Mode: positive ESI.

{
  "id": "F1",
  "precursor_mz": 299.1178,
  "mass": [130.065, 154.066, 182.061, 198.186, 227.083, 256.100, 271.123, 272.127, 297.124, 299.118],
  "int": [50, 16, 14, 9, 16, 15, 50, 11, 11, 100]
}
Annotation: Ion formula probably C20H15N2O+. (p = 0.70). Eluted at 812 s.
Assigned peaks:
- 299.118 C20H15N2O+ (precursor)
- 271.123 C19H15N2+ loss of CO
- 256.100 C18H12N2+•
- 182.061 C12H8NO+ loss of C8H7N
- 154.066 C11H8N+ loss of C9H7NO
- 130.065 C9H8N+ loss of C11H7NO

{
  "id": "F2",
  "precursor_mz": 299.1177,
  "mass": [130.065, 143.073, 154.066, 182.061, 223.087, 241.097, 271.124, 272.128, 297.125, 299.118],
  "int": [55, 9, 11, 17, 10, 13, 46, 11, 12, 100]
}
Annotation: Ion C20H15N2O+, likely [M+H]+ of C20H14N2O; structure open. (p = 0.82). Eluted at 814 s.
Assigned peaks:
- 299.118 C20H15N2O+ (precursor)
- 271.124 C19H15N2+ loss of CO
- 223.087 C14H11N2O+ loss of C6H4
- 182.061 C12H8NO+ loss of C8H7N
- 154.066 C11H8N+ loss of C9H7NO
- 143.073 C10H9N+•
- 130.065 C9H8N+ loss of C11H7NO
Possible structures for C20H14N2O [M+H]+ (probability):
- O=C1Cc2c([nH]c3ccccc23)C=Cc2c1[nH]c1ccccc21 (in silico) 9%
- O=C1C(=Cc2c[nH]c3ccccc23)Cc2c1[nH]c1ccccc21 (in silico) 3%
- not listed 88%

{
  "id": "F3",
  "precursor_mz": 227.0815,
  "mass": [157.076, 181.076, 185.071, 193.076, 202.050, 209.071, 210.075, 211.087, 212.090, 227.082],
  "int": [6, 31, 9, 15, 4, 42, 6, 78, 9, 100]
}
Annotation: Composition C13H11N2O2+; not identified further. Eluted at 817 s.

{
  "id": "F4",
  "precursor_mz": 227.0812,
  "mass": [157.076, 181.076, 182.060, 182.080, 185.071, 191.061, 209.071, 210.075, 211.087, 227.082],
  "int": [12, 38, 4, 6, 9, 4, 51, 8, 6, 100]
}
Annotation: Ion C13H11N2O2+, likely [M+H]+ of C13H10N2O2; structure open. This scan alone may not settle the call. (p = 0.91). Eluted at 821 s.
Assigned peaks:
- 227.082 C13H11N2O2+ (precursor)
- 209.071 C13H9N2O+ loss of H2O
- 191.061 C13H7N2+ loss of 2 H2O
- 185.071 C11H9N2O+ loss of C2H2O
- 182.060 C12H8NO+ loss of CH3NO
- 181.076 C12H9N2+ loss of CH2O2
- 157.076 C10H9N2+ loss of C3H2O2
Possible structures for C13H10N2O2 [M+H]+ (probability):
- Sphecoline G, CC(=O)c1nc(O)cc2c1[nH]c1ccccc12 12%
- not listed 88%

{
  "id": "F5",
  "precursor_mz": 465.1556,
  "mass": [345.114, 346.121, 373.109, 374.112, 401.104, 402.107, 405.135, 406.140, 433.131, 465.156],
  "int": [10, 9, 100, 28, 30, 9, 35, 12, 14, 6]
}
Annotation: Ion formula probably C27H21N4O4+. (p = 0.65). Eluted at 837 s.
Assigned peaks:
- 465.156 C27H21N4O4+ (precursor)
- 433.131 C26H17N4O3+ loss of CH4O
- 405.135 C25H17N4O2+ loss of C2H4O2
- 401.104 C25H13N4O2+ loss of C2H8O2
- 373.109 C24H13N4O+ loss of C3H8O3

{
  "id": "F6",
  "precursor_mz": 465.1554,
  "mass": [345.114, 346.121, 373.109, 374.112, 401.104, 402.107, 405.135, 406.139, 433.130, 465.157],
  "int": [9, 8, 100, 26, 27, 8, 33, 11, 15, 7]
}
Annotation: Ion formula probably C27H21N4O4+. (p = 0.65). Eluted at 838 s.
Assigned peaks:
- 465.157 C27H21N4O4+ (precursor)
- 433.130 C26H17N4O3+ loss of CH4O
- 405.135 C25H17N4O2+ loss of C2H4O2
- 401.104 C25H13N4O2+ loss of C2H8O2
- 373.109 C24H13N4O+ loss of C3H8O3

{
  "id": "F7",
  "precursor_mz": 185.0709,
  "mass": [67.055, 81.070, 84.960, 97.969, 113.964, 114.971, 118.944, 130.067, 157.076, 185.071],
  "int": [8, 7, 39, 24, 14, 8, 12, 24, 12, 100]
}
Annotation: Ion formula probably C11H9N2O+. Eluted at 839 s.

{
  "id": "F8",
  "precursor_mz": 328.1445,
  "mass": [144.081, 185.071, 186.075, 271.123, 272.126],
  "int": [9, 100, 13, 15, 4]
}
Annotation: Tentative formulas, best first: C21H18N3O+, score 0.47; C18H19FN3O2+, score 0.43. By mass alone: 144.081 C10H10N+. Eluted at 841 s.

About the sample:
Organism or sample type: Pseudomonas fluorescens
Mass spectrometer: maXis
Preparation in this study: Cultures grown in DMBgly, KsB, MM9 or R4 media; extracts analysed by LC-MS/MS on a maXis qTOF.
Strain: Pf0-1 LK194 Gac+
Medium: DMBgly
Dataset: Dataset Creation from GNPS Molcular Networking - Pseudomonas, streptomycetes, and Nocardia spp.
